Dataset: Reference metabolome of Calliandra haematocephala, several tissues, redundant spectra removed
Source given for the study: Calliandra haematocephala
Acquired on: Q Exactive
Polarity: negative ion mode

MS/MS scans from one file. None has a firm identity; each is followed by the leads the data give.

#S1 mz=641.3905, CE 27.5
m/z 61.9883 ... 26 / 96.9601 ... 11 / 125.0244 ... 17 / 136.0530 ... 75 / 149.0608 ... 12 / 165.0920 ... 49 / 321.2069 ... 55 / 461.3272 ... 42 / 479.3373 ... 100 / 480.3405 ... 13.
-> Tentative composition C34H57O11-.
Peak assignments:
- m/z 479.3373 C28H47O6-
- m/z 461.3272 C28H45O5-
- m/z 321.2069 C19H29O4-
- m/z 165.0920 C10H13O2-
- m/z 149.0608 C9H9O2-
- m/z 136.0530 C8H8O2-•
- m/z 125.0244 C6H5O3-

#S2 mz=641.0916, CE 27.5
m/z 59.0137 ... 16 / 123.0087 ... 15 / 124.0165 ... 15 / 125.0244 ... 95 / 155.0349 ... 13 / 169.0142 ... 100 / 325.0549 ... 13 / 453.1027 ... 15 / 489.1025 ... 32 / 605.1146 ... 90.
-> Tentative composition C27H26ClO16-.
Peak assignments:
- m/z 605.1146 C27H25O16- loss of HCl
- m/z 169.0142 C7H5O5-
- m/z 155.0349 C7H7O4-
- m/z 125.0244 C6H5O3-
- m/z 124.0165 C6H4O3-•
- m/z 59.0137 C2H3O2-

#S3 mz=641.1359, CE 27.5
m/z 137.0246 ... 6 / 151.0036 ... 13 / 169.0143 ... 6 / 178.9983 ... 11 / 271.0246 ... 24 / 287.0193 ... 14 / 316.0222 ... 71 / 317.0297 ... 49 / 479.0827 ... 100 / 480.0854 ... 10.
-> Likely Myricetin 3,3'-digalactoside, O=c1c(OC2OC(CO)C(O)C(O)C2O)c(-c2cc(O)c(O)c(OC3OC(CO)C(O)C(O)C3O)c2)oc2cc(O)cc(O)c12 or a close isomer (C27H30O18, [M-H]-). Class: Flavonoids.
Peak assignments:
- m/z 479.0827 C21H19O13-
- m/z 316.0222 C15H8O8-•
- m/z 169.0143 C7H5O5-
- m/z 137.0246 C7H5O3-

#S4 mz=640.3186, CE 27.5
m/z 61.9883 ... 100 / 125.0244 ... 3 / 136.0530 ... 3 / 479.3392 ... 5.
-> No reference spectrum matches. Tentative formulas, best first: C32H52NO8P2-, score 0.46.

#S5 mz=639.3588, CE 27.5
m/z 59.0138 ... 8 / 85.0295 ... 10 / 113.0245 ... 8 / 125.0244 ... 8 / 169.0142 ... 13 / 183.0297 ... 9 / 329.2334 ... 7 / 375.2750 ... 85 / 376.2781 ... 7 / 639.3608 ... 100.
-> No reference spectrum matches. Tentative formulas, best first: C30H55O14-, score 0.61. Under C30H55O14-: fragments: 375.2750 C20H39O6-, 329.2334 C18H33O5-, 183.0297 C8H7O5-, 169.0142 C7H5O5-, 125.0244 C6H5O3-, 113.0245 C5H5O3-, 85.0295 C4H5O2-, 59.0138 C2H3O2-.

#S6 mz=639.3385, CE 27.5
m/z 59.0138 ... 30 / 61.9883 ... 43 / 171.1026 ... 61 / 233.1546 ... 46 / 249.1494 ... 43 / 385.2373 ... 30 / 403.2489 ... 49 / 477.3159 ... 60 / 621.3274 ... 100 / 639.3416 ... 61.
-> Tentative composition C33H51O12-.
Peak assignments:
- m/z 639.3416 C33H51O12- (precursor)
- m/z 621.3274 C33H49O11- loss of H2O
- m/z 403.2489 C24H35O5-
- m/z 249.1494 C15H21O3-
- m/z 233.1546 C15H21O2-
- m/z 171.1026 C9H15O3-
- m/z 59.0138 C2H3O2-

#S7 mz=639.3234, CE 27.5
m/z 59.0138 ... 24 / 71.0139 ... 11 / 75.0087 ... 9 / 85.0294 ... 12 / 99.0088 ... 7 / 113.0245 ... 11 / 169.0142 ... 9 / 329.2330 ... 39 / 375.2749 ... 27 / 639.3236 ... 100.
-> Tentative composition C29H51O15-.
Peak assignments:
- m/z 639.3236 C29H51O15- (precursor)
- m/z 375.2749 C20H39O6-
- m/z 329.2330 C18H33O5-
- m/z 169.0142 C7H5O5-
- m/z 113.0245 C5H5O3-
- m/z 99.0088 C4H3O3-
- m/z 85.0294 C4H5O2-
- m/z 75.0087 C2H3O3-
- m/z 71.0139 C3H3O2-
- m/z 59.0138 C2H3O2-

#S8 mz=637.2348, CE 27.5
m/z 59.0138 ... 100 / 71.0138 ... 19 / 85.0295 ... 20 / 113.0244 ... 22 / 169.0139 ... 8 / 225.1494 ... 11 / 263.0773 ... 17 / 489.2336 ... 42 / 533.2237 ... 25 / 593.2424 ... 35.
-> Tentative composition C27H41O17-.
Peak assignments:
- m/z 533.2237 C24H37O13-
- m/z 489.2336 C23H37O11-
- m/z 263.0773 C10H15O8-
- m/z 225.1494 C13H21O3-
- m/z 169.0139 C7H5O5-
- m/z 113.0244 C5H5O3-
- m/z 85.0295 C4H5O2-
- m/z 71.0138 C3H3O2-
- m/z 59.0138 C2H3O2-

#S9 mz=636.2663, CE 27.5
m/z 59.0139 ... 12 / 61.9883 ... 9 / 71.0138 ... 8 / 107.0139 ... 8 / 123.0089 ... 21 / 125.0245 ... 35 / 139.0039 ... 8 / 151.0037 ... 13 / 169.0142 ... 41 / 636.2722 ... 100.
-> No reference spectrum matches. Tentative formulas, best first: C31H42NO13-, score 0.86. Under C31H42NO13-: fragment formulas: 169.0142 C7H5O5-, 125.0245 C6H5O3-, 71.0138 C3H3O2-, 59.0139 C2H3O2-.

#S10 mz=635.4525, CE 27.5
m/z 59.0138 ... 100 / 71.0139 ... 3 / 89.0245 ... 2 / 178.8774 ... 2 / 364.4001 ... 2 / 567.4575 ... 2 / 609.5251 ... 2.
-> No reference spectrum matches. Tentative formulas, best first: C37H63O8-, score 0.79. If right, neutral C37H64O8, [M-H]-. Fragments with one fitting formula: 59.0138 C2H3O2-.

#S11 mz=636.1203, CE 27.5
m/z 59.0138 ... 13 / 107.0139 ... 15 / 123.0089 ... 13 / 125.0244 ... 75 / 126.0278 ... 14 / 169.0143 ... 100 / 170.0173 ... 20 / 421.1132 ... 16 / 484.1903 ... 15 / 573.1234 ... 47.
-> Tentative composition C27H26NO17-.
Peak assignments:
- m/z 421.1132 C20H21O10-
- m/z 169.0143 C7H5O5-
- m/z 125.0244 C6H5O3-
- m/z 59.0138 C2H3O2-

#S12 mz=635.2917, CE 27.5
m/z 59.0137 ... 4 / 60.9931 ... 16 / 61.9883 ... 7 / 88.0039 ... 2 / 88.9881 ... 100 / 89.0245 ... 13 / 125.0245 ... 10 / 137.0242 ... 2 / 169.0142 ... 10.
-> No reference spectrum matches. No confident formula. Fragments with one fitting formula: 125.0245 C6H5O3-, 89.0245 C3H5O3-.

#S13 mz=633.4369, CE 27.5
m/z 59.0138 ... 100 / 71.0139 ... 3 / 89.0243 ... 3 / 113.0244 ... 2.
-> Tentative composition C37H61O8-.
Peak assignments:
- m/z 59.0138 C2H3O2-

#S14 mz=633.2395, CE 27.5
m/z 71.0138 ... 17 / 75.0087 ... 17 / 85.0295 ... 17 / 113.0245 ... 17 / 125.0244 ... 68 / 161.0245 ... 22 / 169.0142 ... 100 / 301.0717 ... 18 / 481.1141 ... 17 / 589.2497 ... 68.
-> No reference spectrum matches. Tentative formulas, best first: C28H41O16-, score 0.90. Under C28H41O16-: fragment formulas: 589.2497 C27H41O14-, 301.0717 C16H13O6-, 169.0142 C7H5O5-, 161.0245 C9H5O3-, 125.0244 C6H5O3-, 113.0245 C5H5O3-, 85.0295 C4H5O2-, 75.0087 C2H3O3-, 71.0138 C3H3O2-. Losses from the precursor: CO2 to 589.2497.

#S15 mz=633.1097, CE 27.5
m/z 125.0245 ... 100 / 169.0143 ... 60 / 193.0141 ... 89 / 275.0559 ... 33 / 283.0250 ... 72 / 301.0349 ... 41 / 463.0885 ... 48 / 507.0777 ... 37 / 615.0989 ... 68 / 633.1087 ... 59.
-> [M-H]- of C28H26O17; a weak lead is O=C(OCC1OC(OC2C(=O)c3c(O)cc(O)cc3OC2c2cc(O)c(O)c(O)c2)C(O)C(O)C1O)c1cc(O)c(O)c(O)c1 or something close to it.
Chance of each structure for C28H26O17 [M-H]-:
- O=C(OCC1OC(OC2C(=O)c3c(O)cc(O)cc3OC2c2cc(O)c(O)c(O)c2)C(O)C(O)C1O)c1cc(O)c(O)c(O)c1: 0.15
- O=C(OC1C(OC2C(=O)c3c(O)cc(O)cc3OC2c2cc(O)c(O)c(O)c2)OC(CO)C(O)C1O)c1cc(O)c(O)c(O)c1: 0.05
- other: 0.80
Peak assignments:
- m/z 633.1087 C28H25O17- (precursor)
- m/z 615.0989 C28H23O16- loss of H2O
- m/z 507.0777 C22H19O14-
- m/z 463.0885 C21H19O12-
- m/z 301.0349 C15H9O7-
- m/z 275.0559 C14H11O6-
- m/z 193.0141 C9H5O5-
- m/z 169.0143 C7H5O5-
- m/z 125.0245 C6H5O3-
